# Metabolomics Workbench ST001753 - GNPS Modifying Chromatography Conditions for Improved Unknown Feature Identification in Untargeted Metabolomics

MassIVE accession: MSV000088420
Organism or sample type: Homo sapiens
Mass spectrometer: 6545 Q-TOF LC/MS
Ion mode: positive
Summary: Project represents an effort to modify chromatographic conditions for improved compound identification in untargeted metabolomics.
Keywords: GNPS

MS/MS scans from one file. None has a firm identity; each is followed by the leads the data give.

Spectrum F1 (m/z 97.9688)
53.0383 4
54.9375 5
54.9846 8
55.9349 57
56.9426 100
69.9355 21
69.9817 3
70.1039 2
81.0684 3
Reads as inorganic or metal-containing ion.

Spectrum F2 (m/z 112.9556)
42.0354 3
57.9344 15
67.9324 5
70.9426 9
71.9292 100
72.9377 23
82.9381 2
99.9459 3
Reads as inorganic or metal-containing ion.

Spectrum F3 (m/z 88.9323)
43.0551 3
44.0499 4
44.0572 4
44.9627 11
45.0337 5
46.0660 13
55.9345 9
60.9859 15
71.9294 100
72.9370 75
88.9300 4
Reads as inorganic or metal-containing ion.

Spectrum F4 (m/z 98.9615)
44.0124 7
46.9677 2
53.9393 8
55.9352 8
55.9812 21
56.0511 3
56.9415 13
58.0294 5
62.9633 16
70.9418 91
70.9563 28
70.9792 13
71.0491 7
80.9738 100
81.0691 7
Reads as inorganic or metal-containing ion.

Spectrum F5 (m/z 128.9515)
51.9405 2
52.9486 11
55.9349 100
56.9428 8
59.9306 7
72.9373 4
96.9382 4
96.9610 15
Reads as inorganic or metal-containing ion.

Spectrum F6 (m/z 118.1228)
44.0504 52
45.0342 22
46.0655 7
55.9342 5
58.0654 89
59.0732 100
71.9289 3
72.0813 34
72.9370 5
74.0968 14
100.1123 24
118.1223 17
Losses from the precursor: H2O to 100.1123, C2H6O to 72.0813. [M+H]+ of C6H15NO, probably N,N-Diethylethanolamine, CCN(CC)CCO. Class: Organonitrogen compounds.
Ranked candidates for C6H15NO [M+H]+: N,N-Diethylethanolamine, CCN(CC)CCO 0.80; other 0.20

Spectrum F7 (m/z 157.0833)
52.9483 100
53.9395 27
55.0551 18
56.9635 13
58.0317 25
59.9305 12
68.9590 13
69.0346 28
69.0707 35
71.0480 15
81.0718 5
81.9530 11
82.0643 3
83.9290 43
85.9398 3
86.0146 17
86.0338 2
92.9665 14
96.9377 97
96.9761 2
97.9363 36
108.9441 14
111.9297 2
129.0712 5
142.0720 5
Formula: undetermined. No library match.

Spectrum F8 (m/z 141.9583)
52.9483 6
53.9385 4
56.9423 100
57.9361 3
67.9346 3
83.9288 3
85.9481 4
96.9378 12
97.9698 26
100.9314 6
Reads as inorganic or metal-containing ion.
